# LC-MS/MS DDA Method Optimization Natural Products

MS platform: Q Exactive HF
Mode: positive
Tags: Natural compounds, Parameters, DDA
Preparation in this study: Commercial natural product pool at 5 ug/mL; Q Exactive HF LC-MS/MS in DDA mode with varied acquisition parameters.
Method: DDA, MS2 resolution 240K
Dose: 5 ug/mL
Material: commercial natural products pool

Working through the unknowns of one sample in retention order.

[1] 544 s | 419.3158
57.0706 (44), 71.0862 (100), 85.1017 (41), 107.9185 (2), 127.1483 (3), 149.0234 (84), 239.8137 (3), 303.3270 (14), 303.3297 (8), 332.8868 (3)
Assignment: Ion C26H43O4+, likely [M+H]+ of C26H42O4; structure open. Class: Benzene and substituted derivatives.
Peak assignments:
  m/z 57.0706 C4H9+
  m/z 71.0862 C5H11+
  m/z 85.1017 C6H13+
  m/z 149.0234 C8H5O3+
Chance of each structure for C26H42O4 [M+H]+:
  30% Diisononyl phthalate, CC(C)CCCCCCOC(=O)c1ccccc1C(=O)OCCCCCCC(C)C
  5% Bis(3,5,5-trimethylhexyl) phthalate, CC(CCOC(=O)c1ccccc1C(=O)OCCC(C)CC(C)(C)C)CC(C)(C)C
  3% bis(2,4-dimethylheptyl) benzene-1,2-dicarboxylate, CCCC(C)CC(C)COC(=O)c1ccccc1C(=O)OCC(C)CC(C)CCC
  62% other

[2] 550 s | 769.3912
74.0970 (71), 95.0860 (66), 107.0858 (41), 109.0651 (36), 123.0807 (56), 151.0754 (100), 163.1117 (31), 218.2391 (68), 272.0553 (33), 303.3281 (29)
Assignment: [M+H]+ of C41H56N2O12; a weak lead is CCCNCc1c2c(O)c3c(O)c(C)c4c(c3c1O)C(=O)C(C)(OC=CC(OC)C(C)C(OC(C)=O)C(C)C(O)C(C)C(O)C(C)C=CC=C(C)C(=O)N2)O4 or something close to it.
Peak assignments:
  m/z 74.0970 C4H12N+
  m/z 95.0860 C7H11+
  m/z 107.0858 C8H11+
  m/z 109.0651 C7H9O+
  m/z 123.0807 C8H11O+
  m/z 151.0754 C9H11O2+
  m/z 163.1117 C11H15O+
  m/z 272.0553 C14H10NO5+
Chance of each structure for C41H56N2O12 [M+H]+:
  29% CCN(CC)C(=O)COc1cc2c(O)c3c(O)c(C)c4c(c13)C(=O)C(C)(OC=CC(OC)C(C)C(O)C(C)C(O)C(C)C(O)C(C)C=CC=C(C)C(=O)N2)O4
  7% CCCNCc1c2c(O)c3c(O)c(C)c4c(c3c1O)C(=O)C(C)(OC=CC(OC)C(C)C(OC(C)=O)C(C)C(O)C(C)C(O)C(C)C=CC=C(C)C(=O)N2)O4
  64% other

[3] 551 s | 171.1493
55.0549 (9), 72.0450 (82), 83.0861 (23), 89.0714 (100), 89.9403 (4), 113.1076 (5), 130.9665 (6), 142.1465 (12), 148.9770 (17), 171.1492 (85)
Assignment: Ion C9H19N2O+, likely [M+H]+ of C9H18N2O; structure open.
Peak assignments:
  m/z 55.0549 C4H7+
  m/z 72.0450 C3H6NO+ loss of C6H13N
  m/z 83.0861 C6H11+ loss of C3H8N2O
  m/z 89.0714 C3H9N2O+ loss of C6H10
  m/z 113.1076 C6H13N2+ loss of C3H6O
  m/z 171.1492 C9H19N2O+ precursor
Chance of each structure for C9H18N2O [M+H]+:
  15% 3-Cyclohexyl-1,1-dimethylurea, CN(C)C(=O)NC1CCCCC1
  85% other

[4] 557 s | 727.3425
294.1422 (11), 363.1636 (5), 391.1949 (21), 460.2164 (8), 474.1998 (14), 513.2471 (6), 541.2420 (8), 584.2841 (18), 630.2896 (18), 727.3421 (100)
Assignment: [M+Na]+ of C37H48N6O8; a weak lead is Antibiotic A-54556B, CC=CC=CC=CC(=O)NC(Cc1ccccc1)C(=O)NC1COC(=O)C2CCCN2C(=O)C(C)NC(=O)C(C)N(C)C(=O)C2CCCN2C1=O or something close to it. Class: Peptidomimetics.
Peak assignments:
  m/z 294.1422 C12H21N3NaO4+
  m/z 363.1636 C15H24N4NaO5+
  m/z 460.2164 C20H31N5NaO6+
  m/z 584.2841 C31H39N5NaO5+
  m/z 630.2896 C32H41N5NaO7+ loss of C5H7NO
  m/z 727.3421 C37H48N6NaO8+ precursor
Chance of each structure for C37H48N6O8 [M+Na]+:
  62% Antibiotic A-54556B, CC=CC=CC=CC(=O)NC(Cc1ccccc1)C(=O)NC1COC(=O)C2CCCN2C(=O)C(C)NC(=O)C(C)N(C)C(=O)C2CCCN2C1=O
  38% other

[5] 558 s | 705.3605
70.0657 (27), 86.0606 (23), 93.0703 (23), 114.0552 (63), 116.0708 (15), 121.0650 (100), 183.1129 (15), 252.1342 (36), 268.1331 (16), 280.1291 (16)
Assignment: [M+H]+ of C37H48N6O8; a weak lead is Antibiotic A-54556B, CC=CC=CC=CC(=O)NC(Cc1ccccc1)C(=O)NC1COC(=O)C2CCCN2C(=O)C(C)NC(=O)C(C)N(C)C(=O)C2CCCN2C1=O or something close to it. Class: Peptidomimetics.
Peak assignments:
  m/z 70.0657 C4H8N+
  m/z 86.0606 C4H8NO+
  m/z 93.0703 C7H9+
  m/z 114.0552 C5H8NO2+
  m/z 116.0708 C5H10NO2+
  m/z 121.0650 C8H9O+
  m/z 183.1129 C9H15N2O2+
  m/z 252.1342 C12H18N3O3+
  m/z 268.1331 C17H18NO2+
  m/z 280.1291 C13H18N3O4+
Chance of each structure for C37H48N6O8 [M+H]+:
  70% Antibiotic A-54556B, CC=CC=CC=CC(=O)NC(Cc1ccccc1)C(=O)NC1COC(=O)C2CCCN2C(=O)C(C)NC(=O)C(C)N(C)C(=O)C2CCCN2C1=O
  30% other

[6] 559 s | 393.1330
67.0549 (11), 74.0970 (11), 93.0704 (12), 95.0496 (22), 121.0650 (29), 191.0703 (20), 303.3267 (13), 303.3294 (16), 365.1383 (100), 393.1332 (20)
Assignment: Composition C23H21O6+; not identified further. This scan alone may not settle the call.
Peak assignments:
  m/z 67.0549 C5H7+
  m/z 93.0704 C7H9+
  m/z 95.0496 C6H7O+
  m/z 121.0650 C8H9O+
  m/z 191.0703 C11H11O3+
  m/z 365.1383 C22H21O5+ loss of CO
  m/z 393.1332 C23H21O6+ precursor

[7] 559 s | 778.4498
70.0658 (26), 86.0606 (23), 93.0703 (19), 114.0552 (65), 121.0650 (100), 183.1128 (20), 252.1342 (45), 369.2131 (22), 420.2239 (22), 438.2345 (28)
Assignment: Fragments with one fitting formula: 121.0650 C8H9O+, 114.0552 C5H8NO2+, 93.0703 C7H9+, 86.0606 C4H8NO+.

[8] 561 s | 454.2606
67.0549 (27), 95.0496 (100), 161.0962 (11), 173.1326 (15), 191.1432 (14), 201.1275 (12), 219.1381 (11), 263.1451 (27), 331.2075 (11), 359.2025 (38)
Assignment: Fragments with one fitting formula: 173.1326 C13H17+, 95.0496 C6H7O+.

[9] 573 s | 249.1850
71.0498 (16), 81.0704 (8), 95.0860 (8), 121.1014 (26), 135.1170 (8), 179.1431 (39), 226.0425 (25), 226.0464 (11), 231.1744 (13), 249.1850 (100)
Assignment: Ion C16H25O2+, likely [M+H]+ of C16H24O2; structure open.
Peak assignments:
  m/z 71.0498 C4H7O+
  m/z 81.0704 C6H9+
  m/z 95.0860 C7H11+
  m/z 121.1014 C9H13+
  m/z 135.1170 C10H15+
  m/z 179.1431 C12H19O+ loss of C4H6O
  m/z 231.1744 C16H23O+ loss of H2O
  m/z 249.1850 C16H25O2+ precursor

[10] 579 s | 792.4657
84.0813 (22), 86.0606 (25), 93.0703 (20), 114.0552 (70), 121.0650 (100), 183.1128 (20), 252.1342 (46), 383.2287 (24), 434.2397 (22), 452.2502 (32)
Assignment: Fragments with one fitting formula: 121.0650 C8H9O+, 114.0552 C5H8NO2+, 93.0703 C7H9+, 86.0606 C4H8NO+, 84.0813 C5H10N+. Often a marker: 84.0813 (lysine or pipecolate immonium); isomers are possible.

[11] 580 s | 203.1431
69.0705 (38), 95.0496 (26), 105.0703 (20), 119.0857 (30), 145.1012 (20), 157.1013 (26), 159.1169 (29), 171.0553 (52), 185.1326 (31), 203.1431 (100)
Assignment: Composition C14H19O+; not identified further.
Peak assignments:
  m/z 69.0705 C5H9+
  m/z 95.0496 C6H7O+
  m/z 105.0703 C8H9+ loss of C6H10O
  m/z 119.0857 C9H11+ loss of C5H8O
  m/z 145.1012 C11H13+ loss of C3H6O
  m/z 157.1013 C12H13+ loss of C2H6O
  m/z 159.1169 C12H15+ loss of C2H4O
  m/z 185.1326 C14H17+ loss of H2O
  m/z 203.1431 C14H19O+ precursor

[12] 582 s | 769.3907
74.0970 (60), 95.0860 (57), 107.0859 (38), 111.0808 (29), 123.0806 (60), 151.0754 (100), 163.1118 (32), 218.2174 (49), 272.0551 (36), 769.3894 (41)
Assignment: [M+H]+ of C41H56N2O12; a weak lead is CCCNCc1c2c(O)c3c(O)c(C)c4c(c3c1O)C(=O)C(C)(OC=CC(OC)C(C)C(OC(C)=O)C(C)C(O)C(C)C(O)C(C)C=CC=C(C)C(=O)N2)O4 or something close to it.
Peak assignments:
  m/z 74.0970 C4H12N+
  m/z 95.0860 C7H11+
  m/z 107.0859 C8H11+
  m/z 111.0808 C7H11O+
  m/z 123.0806 C8H11O+
  m/z 151.0754 C9H11O2+
  m/z 163.1118 C11H15O+
  m/z 272.0551 C14H10NO5+
  m/z 769.3894 C41H57N2O12+ precursor
Chance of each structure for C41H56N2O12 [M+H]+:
  29% CCN(CC)C(=O)COc1cc2c(O)c3c(O)c(C)c4c(c13)C(=O)C(C)(OC=CC(OC)C(C)C(O)C(C)C(O)C(C)C(O)C(C)C=CC=C(C)C(=O)N2)O4
  7% CCCNCc1c2c(O)c3c(O)c(C)c4c(c3c1O)C(=O)C(C)(OC=CC(OC)C(C)C(OC(C)=O)C(C)C(O)C(C)C(O)C(C)C=CC=C(C)C(=O)N2)O4
  64% other

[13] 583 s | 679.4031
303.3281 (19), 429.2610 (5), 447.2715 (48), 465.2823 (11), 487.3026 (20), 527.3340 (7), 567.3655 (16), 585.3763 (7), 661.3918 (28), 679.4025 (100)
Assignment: Ion C35H60NaO11+, likely [M+Na]+ of C35H60O11; structure open.
Peak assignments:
  m/z 429.2610 C24H38NaO5+
  m/z 447.2715 C24H40NaO6+
  m/z 465.2823 C24H42NaO7+
  m/z 487.3026 C27H44NaO6+
  m/z 527.3340 C30H48NaO6+
  m/z 585.3763 C33H54NaO7+ loss of C2H6O4
  m/z 661.3918 C35H58NaO10+ loss of H2O
  m/z 679.4025 C35H60NaO11+ precursor
Chance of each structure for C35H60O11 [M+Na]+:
  48% Monensin B, COC(C(C)C(=O)O)C(C)C1OC2(CCC(C)(C3CCC(C)(C4OC(C5OC(O)(CO)C(C)CC5C)CC4C)O3)O2)CC(O)C1C
  52% other

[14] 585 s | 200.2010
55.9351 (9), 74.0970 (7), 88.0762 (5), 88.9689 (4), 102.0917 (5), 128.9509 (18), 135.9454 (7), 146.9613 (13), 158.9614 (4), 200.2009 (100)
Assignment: Composition C12H26NO+; not identified further. This scan alone may not settle the call.

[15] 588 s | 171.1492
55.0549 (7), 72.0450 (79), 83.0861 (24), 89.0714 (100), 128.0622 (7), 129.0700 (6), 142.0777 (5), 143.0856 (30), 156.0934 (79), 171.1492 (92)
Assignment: Ion C9H19N2O+, likely [M+H]+ of C9H18N2O; structure open.
Peak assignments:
  m/z 55.0549 C4H7+
  m/z 72.0450 C3H6NO+ loss of C6H13N
  m/z 83.0861 C6H11+ loss of C3H8N2O
  m/z 89.0714 C3H9N2O+ loss of C6H10
  m/z 171.1492 C9H19N2O+ precursor
Chance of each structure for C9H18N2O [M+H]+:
  31% 3-Cyclohexyl-1,1-dimethylurea, CN(C)C(=O)NC1CCCCC1
  69% other

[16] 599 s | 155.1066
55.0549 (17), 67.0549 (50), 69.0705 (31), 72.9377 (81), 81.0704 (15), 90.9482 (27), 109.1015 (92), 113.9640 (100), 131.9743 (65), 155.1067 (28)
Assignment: Ion C9H15O2+, likely [M+H]+ of C9H14O2; structure open. Some main peaks are unassigned, so the spectrum may be mixed.

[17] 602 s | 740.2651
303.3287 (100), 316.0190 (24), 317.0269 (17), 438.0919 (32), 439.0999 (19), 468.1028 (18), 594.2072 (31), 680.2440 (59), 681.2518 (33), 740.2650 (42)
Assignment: Precursor loses C2H4O2 to 680.2440, C6H10O4 to 594.2072.

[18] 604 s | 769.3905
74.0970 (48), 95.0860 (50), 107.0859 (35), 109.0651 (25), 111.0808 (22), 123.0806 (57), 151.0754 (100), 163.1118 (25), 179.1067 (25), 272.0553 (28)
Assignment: [M+H]+ of C41H56N2O12; a weak lead is CCCNCc1c2c(O)c3c(O)c(C)c4c(c3c1O)C(=O)C(C)(OC=CC(OC)C(C)C(OC(C)=O)C(C)C(O)C(C)C(O)C(C)C=CC=C(C)C(=O)N2)O4 or something close to it.
Peak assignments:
  m/z 74.0970 C4H12N+
  m/z 95.0860 C7H11+
  m/z 107.0859 C8H11+
  m/z 109.0651 C7H9O+
  m/z 111.0808 C7H11O+
  m/z 123.0806 C8H11O+
  m/z 151.0754 C9H11O2+
  m/z 163.1118 C11H15O+
  m/z 179.1067 C11H15O2+
  m/z 272.0553 C14H10NO5+
Chance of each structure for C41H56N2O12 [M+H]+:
  29% CCN(CC)C(=O)COc1cc2c(O)c3c(O)c(C)c4c(c13)C(=O)C(C)(OC=CC(OC)C(C)C(O)C(C)C(O)C(C)C(O)C(C)C=CC=C(C)C(=O)N2)O4
  7% CCCNCc1c2c(O)c3c(O)c(C)c4c(c3c1O)C(=O)C(C)(OC=CC(OC)C(C)C(OC(C)=O)C(C)C(O)C(C)C(O)C(C)C=CC=C(C)C(=O)N2)O4
  64% other

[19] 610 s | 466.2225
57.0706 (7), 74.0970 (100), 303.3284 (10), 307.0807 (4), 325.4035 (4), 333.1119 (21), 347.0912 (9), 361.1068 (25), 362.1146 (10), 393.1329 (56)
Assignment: Ion formula probably C27H32NO6+. This scan alone may not settle the call.
Peak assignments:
  m/z 57.0706 C4H9+
  m/z 333.1119 C21H17O4+
  m/z 362.1146 C22H18O5+•
  m/z 393.1329 C23H21O6+ loss of C4H11N

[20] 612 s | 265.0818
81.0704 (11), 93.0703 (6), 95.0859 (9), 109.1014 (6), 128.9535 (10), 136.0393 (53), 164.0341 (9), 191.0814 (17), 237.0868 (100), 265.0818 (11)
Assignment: Ion formula probably C12H13N2O5+.
Peak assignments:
  m/z 81.0704 C6H9+
  m/z 93.0703 C7H9+
  m/z 136.0393 C7H6NO2+
  m/z 164.0341 C8H6NO3+
  m/z 191.0814 C10H11N2O2+ loss of C2H2O3
  m/z 237.0868 C11H13N2O4+ loss of CO
  m/z 265.0818 C12H13N2O5+ precursor
Chance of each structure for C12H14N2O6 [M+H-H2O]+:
  30% N-(3-formamido-2-hydroxybenzoyl)-l-threonine, CC(O)C(NC(=O)c1cccc(NC=O)c1O)C(=O)O
  70% other

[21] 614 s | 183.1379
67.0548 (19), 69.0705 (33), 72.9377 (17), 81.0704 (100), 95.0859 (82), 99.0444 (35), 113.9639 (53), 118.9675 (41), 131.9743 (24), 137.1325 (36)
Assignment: Ion C11H19O2+, likely [M+H]+ of C11H18O2; structure open.
Peak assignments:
  m/z 67.0548 C5H7+
  m/z 69.0705 C5H9+
  m/z 81.0704 C6H9+
  m/z 95.0859 C7H11+ loss of C4H8O2
  m/z 99.0444 C5H7O2+ loss of C6H12
  m/z 137.1325 C10H17+ loss of CH2O2

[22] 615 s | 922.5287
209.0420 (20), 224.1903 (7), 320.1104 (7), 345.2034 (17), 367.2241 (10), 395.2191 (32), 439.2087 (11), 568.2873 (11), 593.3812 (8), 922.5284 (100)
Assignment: Ion C50H77NNaO13+, likely [M+Na]+ of C50H77NO13; structure open.
Peak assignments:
  m/z 209.0420 C8H10NaO5+
  m/z 320.1104 C14H19NNaO6+
  m/z 345.2034 C19H30NaO4+
  m/z 367.2241 C22H32NaO3+
  m/z 395.2191 C23H32NaO4+
  m/z 439.2087 C24H32NaO6+
  m/z 568.2873 C30H43NNaO8+
  m/z 593.3812 C35H54NaO6+
  m/z 922.5284 C50H77NNaO13+ precursor
Chance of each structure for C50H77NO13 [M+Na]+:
  16% COC1CC2CCC(C)C(O)(O2)C(=O)C(=O)N2CCCCC2C(=O)OC(C(C)CC2CCC(O)C(O)C2)CC(=O)C(C)=CC(C)C(O)C(OC)C(=O)C(C)CC(C)C=CC=CC=C1C
  15% COC1CC(CC(C)C2CC(=O)C(C)C=C(C)C(O)C(OC)C(=O)C(C)CC(C)C=CC=CC=C(C)C(O)CC3CCC(C)C(O)(O3)C(=O)C(=O)N3CCCCC3C(=O)O2)CCC1O
  13% COC1CC2CCC(C)C(O)(O2)C(=O)C(=O)N2CCCCC2C(=O)OC(C(C)CC2CCC(O)C(OC)C2)CC(=O)C(C)C=C(C)C(O)C(O)C(=O)C(C)CC(C)C=CC=CC=C1C
  5% COC1CC2CCC(C)C(O)(O2)C(=O)C(=O)N2CCCCC2C(=O)OC(C(C)CC2CCC(O)C(OC)C2)CC(=O)C(C)C=C(C)C(O)C(OC)C(=O)C(C)CCC=CC=CC=C1C
  5% COC1CC2CCC(C)C(O)(O2)C(=O)C(=O)N2CCCCC2C(=O)OC(C(C)CC2CCC(O)C(OC)C2)CC(=O)C(C)=CC(C)C(O)C(OC)C(=O)CCC(C)C=CC=CC=C1C
  46% other

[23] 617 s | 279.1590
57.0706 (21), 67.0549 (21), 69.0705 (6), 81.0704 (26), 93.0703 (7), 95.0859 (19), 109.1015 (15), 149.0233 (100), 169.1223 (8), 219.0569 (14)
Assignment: [M+H]+ of C16H22O4; a weak lead is Dibutyl phthalate, CCCCOC(=O)c1ccccc1C(=O)OCCCC or something close to it. Class: Benzene and substituted derivatives.
Peak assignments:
  m/z 57.0706 C4H9+
  m/z 67.0549 C5H7+
  m/z 69.0705 C5H9+
  m/z 81.0704 C6H9+
  m/z 93.0703 C7H9+
  m/z 95.0859 C7H11+
  m/z 109.1015 C8H13+
  m/z 149.0233 C8H5O3+
  m/z 169.1223 C10H17O2+
Chance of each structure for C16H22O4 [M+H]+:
  66% Dibutyl phthalate, CCCCOC(=O)c1ccccc1C(=O)OCCCC
  6% Diisobutyl phthalate, CC(C)COC(=O)c1ccccc1C(=O)OCC(C)C
  28% other

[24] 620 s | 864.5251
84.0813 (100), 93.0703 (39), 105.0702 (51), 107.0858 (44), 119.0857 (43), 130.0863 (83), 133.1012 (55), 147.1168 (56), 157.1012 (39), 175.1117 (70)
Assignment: Ion formula probably C50H74NO11+.
Peak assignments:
  m/z 84.0813 C5H10N+
  m/z 93.0703 C7H9+
  m/z 105.0702 C8H9+
  m/z 107.0858 C8H11+
  m/z 119.0857 C9H11+
  m/z 130.0863 C6H12NO2+
  m/z 133.1012 C10H13+
  m/z 147.1168 C11H15+
  m/z 157.1012 C12H13+
  m/z 175.1117 C12H15O+
Chance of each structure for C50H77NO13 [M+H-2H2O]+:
  17% COC1CC(CC(C)C2CC(=O)C(C)C=C(C)C(O)C(OC)C(=O)C(C)CC(C)C=CC=CC=C(C)C(O)CC3CCC(C)C(O)(O3)C(=O)C(=O)N3CCCCC3C(=O)O2)CCC1O
  3% 41-O-demethylrapamycin, COC1CC2CCC(C)C(O)(O2)C(=O)C(=O)N2CCCCC2C(=O)OC(C(C)CC2CCC(O)C(O)C2)CC(=O)C(C)C=C(C)C(O)C(OC)C(=O)C(C)CC(C)C=CC=CC=C1C
  80% other

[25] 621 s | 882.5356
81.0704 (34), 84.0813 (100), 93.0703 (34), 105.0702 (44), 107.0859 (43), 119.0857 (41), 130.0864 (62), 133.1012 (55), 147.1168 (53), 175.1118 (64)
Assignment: Ion formula probably C50H76NO12+.
Peak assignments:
  m/z 81.0704 C6H9+
  m/z 84.0813 C5H10N+
  m/z 93.0703 C7H9+
  m/z 105.0702 C8H9+
  m/z 107.0859 C8H11+
  m/z 119.0857 C9H11+
  m/z 130.0864 C6H12NO2+
  m/z 133.1012 C10H13+
  m/z 147.1168 C11H15+
  m/z 175.1118 C12H15O+
Chance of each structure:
  18% COC1CC(CC(C)C2CC(=O)C(C)=CC(C)C(O)C(OC)C(=O)C(C)CC(C)C=CC=CC=C(C)C(O)CC3CCC(C)C(O)(O3)C(=O)C(=O)N3CCCCC3C(=O)O2)CCC1O as [M+H-H2O]+
  5% COC1CC(CC(C)C2CC(=O)C(C)C=C(C)C(O)C(OC)C(=O)C(C)CC(C)C=CC=CC=C(C)C=CC3CCC(C)C(O)(O3)C(=O)C(=O)N3CCCCC3C(=O)O2)CCC1O as [M+H]+
  3% 41-O-demethylrapamycin, COC1CC2CCC(C)C(O)(O2)C(=O)C(=O)N2CCCCC2C(=O)OC(C(C)CC2CCC(O)C(O)C2)CC(=O)C(C)C=C(C)C(O)C(OC)C(=O)C(C)CC(C)C=CC=CC=C1C as [M+H-H2O]+
  74% other

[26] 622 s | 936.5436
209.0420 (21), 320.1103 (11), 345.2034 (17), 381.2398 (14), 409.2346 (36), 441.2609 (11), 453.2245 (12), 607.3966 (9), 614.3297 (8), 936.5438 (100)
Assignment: Likely Rapamycin, COC1CC2CCC(C)C(O)(O2)C(=O)C(=O)N2CCCCC2C(=O)OC(C(C)CC2CCC(O)C(OC)C2)CC(=O)C(C)C=C(C)C(O)C(OC)C(=O)C(C)CC(C)C=CC=CC=C1C (C51H79NO13, [M+Na]+). Class: Peptidomimetics.
Peak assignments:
  m/z 209.0420 C8H10NaO5+
  m/z 320.1103 C14H19NNaO6+
  m/z 345.2034 C19H30NaO4+
  m/z 381.2398 C23H34NaO3+
  m/z 409.2346 C24H34NaO4+
  m/z 441.2609 C25H38NaO5+
  m/z 453.2245 C25H34NaO6+
  m/z 607.3966 C36H56NaO6+
  m/z 614.3297 C32H49NNaO9+
  m/z 936.5438 C51H79NNaO13+ precursor
Chance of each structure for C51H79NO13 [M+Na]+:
  71% Rapamycin, COC1CC2CCC(C)C(O)(O2)C(=O)C(=O)N2CCCCC2C(=O)OC(C(C)CC2CCC(O)C(OC)C2)CC(=O)C(C)C=C(C)C(O)C(OC)C(=O)C(C)CC(C)C=CC=CC=C1C
  4% COC1CC2CCC(C)C(OC)(O2)C(=O)C(=O)N2CCCCC2C(=O)OC(C(C)CC2CCC(O)C(OC)C2)CC(=O)C(C)C=C(C)C(O)C(OC)C(=O)C(C)CCC=CC=CC=C1C
  3% COC1CC2CCC(C)C(O)(O2)C(=O)C(=O)N2CCCCC2C(=O)OC(C(C)CC2CCC(O)C(CO)C2)CC(=O)C(C)=CC(C)C(O)C(OC)C(=O)C(C)CC(C)C=CC=CC=C1C
  22% other

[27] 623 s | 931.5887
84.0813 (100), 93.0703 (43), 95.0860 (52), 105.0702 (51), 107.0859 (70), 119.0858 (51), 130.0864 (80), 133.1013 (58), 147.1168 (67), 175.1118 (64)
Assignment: Likely Rapamycin, COC1CC2CCC(C)C(O)(O2)C(=O)C(=O)N2CCCCC2C(=O)OC(C(C)CC2CCC(O)C(OC)C2)CC(=O)C(C)C=C(C)C(O)C(OC)C(=O)C(C)CC(C)C=CC=CC=C1C (C51H79NO13, [M+NH4]+). Class: Peptidomimetics.
Peak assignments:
  m/z 84.0813 C5H10N+ tetrahydropyridinium (piperidine type)
  m/z 93.0703 C7H9+
  m/z 95.0860 C7H11+
  m/z 105.0702 C8H9+
  m/z 107.0859 C8H11+
  m/z 119.0858 C9H11+
  m/z 130.0864 C6H12NO2+
  m/z 133.1013 C10H13+
  m/z 147.1168 C11H15+
  m/z 175.1118 C12H15O+
Chance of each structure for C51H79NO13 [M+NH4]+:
  78% Rapamycin, COC1CC2CCC(C)C(O)(O2)C(=O)C(=O)N2CCCCC2C(=O)OC(C(C)CC2CCC(O)C(OC)C2)CC(=O)C(C)C=C(C)C(O)C(OC)C(=O)C(C)CC(C)C=CC=CC=C1C
  4% Seco Rapamycin, COC(CC1CCC(C)C(O)(C(=O)C(=O)N2CCCCC2C(=O)O)O1)C(C)=CC=CC=CC(C)CC(C)C(=O)C(OC)C(O)C(C)=CC(C)C(=O)C=CC(C)CC1CCC(O)C(OC)C1
  18% other

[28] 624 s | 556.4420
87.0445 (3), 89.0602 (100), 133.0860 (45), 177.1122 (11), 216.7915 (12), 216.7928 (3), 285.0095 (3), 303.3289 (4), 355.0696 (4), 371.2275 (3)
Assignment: [M+NH4]+ of C28H58O9; probably Octaethylene glycol monododecyl ether, CCCCCCCCCCCCOCCOCCOCCOCCOCCOCCOCCOCCO or a near isomer. Class: Organooxygen compounds.
Peak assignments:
  m/z 89.0602 C4H9O2+
  m/z 133.0860 C6H13O3+
  m/z 177.1122 C8H17O4+
Chance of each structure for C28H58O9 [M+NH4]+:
  72% Octaethylene glycol monododecyl ether, CCCCCCCCCCCCOCCOCCOCCOCCOCCOCCOCCOCCO
  28% other

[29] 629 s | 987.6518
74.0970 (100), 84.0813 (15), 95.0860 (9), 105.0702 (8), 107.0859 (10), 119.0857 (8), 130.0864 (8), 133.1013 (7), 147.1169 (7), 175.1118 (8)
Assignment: [M+NH4]+ of C55H87NO13; a weak lead is CCOC1CCC(CC(C)C2CC(=O)C(C)C=C(C)C(OCC)C(OC)C(=O)C(C)CC(C)C=CC=CC=C(C)C(OC)CC3CCC(C)C(O)(O3)C(=O)C(=O)N3CCCCC3C(=O)O2)CC1OC or something close to it.
Peak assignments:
  m/z 74.0970 C4H12N+
  m/z 84.0813 C5H10N+
  m/z 95.0860 C7H11+
  m/z 105.0702 C8H9+
  m/z 107.0859 C8H11+
  m/z 119.0857 C9H11+
  m/z 130.0864 C6H12NO2+
  m/z 133.1013 C10H13+
  m/z 147.1169 C11H15+
  m/z 175.1118 C12H15O+
Chance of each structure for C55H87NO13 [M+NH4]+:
  6% CCCCOC1CCC(CC(C)C2CC(=O)C(C)C=C(C)C(O)C(OC)C(=O)C(C)CC(C)C=CC=CC=C(C)C(OC)CC3CCC(C)C(O)(O3)C(=O)C(=O)N3CCCCC3C(=O)O2)CC1OC
  6% CCOC1CCC(CC(C)C2CC(=O)C(C)C=C(C)C(OCC)C(OC)C(=O)C(C)CC(C)C=CC=CC=C(C)C(OC)CC3CCC(C)C(O)(O3)C(=O)C(=O)N3CCCCC3C(=O)O2)CC1OC
  5% C=C1C(C)CC(C)C=CC=CC=C(C)C(OC)CC2CCC(C)C(O)(O2)C(=O)C(=O)N2CCCCC2C(=O)OC(C(C)CC2CCC(OCCOC)C(OC)C2)CC(=O)C(C)C=C(C)C(O)C1OC
  4% CCCOC1CCC(CC(C)C2CC(=O)C(C)C=C(C)C(OC)C(OC)C(=O)C(C)CC(C)C=CC=CC=C(C)C(OC)CC3CCC(C)C(O)(O3)C(=O)C(=O)N3CCCCC3C(=O)O2)CC1OC
  79% other

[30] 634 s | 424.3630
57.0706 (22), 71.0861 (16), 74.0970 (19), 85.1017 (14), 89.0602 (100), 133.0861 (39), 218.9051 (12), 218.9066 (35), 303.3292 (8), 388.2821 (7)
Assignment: [M+NH4]+ of C22H46O6; probably Laureth-5, CCCCCCCCCCCCOCCOCCOCCOCCOCCO or a near isomer.
Peak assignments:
  m/z 57.0706 C4H9+
  m/z 71.0861 C5H11+
  m/z 85.1017 C6H13+
Chance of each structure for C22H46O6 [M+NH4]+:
  45% Laureth-5, CCCCCCCCCCCCOCCOCCOCCOCCOCCO
  4% CCCCCCCCOCCOCCOCCOCCOCCOCCCC
  51% other

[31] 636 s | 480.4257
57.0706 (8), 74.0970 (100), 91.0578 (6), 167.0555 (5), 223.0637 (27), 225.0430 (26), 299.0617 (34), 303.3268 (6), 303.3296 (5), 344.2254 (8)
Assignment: Ion formula probably C26H58NO6+. This spectrum alone may not be enough to confirm it.
Peak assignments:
  m/z 57.0706 C4H9+
  m/z 167.0555 C5H11O6+

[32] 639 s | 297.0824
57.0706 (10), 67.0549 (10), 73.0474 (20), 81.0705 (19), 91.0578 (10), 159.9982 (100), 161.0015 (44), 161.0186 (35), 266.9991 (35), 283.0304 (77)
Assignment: No confident match or formula.

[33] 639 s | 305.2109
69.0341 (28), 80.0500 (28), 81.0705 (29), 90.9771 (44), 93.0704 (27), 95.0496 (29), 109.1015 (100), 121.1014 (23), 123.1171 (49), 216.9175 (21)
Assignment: Ion C19H29O3+, likely [M+H]+ of C19H28O3; structure open.
Peak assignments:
  m/z 69.0341 C4H5O+
  m/z 81.0705 C6H9+
  m/z 93.0704 C7H9+
  m/z 95.0496 C6H7O+
  m/z 109.1015 C8H13+
  m/z 121.1014 C9H13+
  m/z 123.1171 C9H15+

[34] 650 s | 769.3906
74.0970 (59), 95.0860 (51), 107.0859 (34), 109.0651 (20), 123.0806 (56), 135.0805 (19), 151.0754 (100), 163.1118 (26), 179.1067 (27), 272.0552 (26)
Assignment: [M+H]+ of C41H56N2O12; a weak lead is CCCNCc1c2c(O)c3c(O)c(C)c4c(c3c1O)C(=O)C(C)(OC=CC(OC)C(C)C(OC(C)=O)C(C)C(O)C(C)C(O)C(C)C=CC=C(C)C(=O)N2)O4 or something close to it.
Peak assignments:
  m/z 74.0970 C4H12N+
  m/z 95.0860 C7H11+
  m/z 107.0859 C8H11+
  m/z 109.0651 C7H9O+
  m/z 123.0806 C8H11O+
  m/z 135.0805 C9H11O+
  m/z 151.0754 C9H11O2+
  m/z 163.1118 C11H15O+
  m/z 179.1067 C11H15O2+
  m/z 272.0552 C14H10NO5+
Chance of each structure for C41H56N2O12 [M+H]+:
  29% CCN(CC)C(=O)COc1cc2c(O)c3c(O)c(C)c4c(c13)C(=O)C(C)(OC=CC(OC)C(C)C(O)C(C)C(O)C(C)C(O)C(C)C=CC=C(C)C(=O)N2)O4
  7% CCCNCc1c2c(O)c3c(O)c(C)c4c(c3c1O)C(=O)C(C)(OC=CC(OC)C(C)C(OC(C)=O)C(C)C(O)C(C)C(O)C(C)C=CC=C(C)C(=O)N2)O4
  64% other
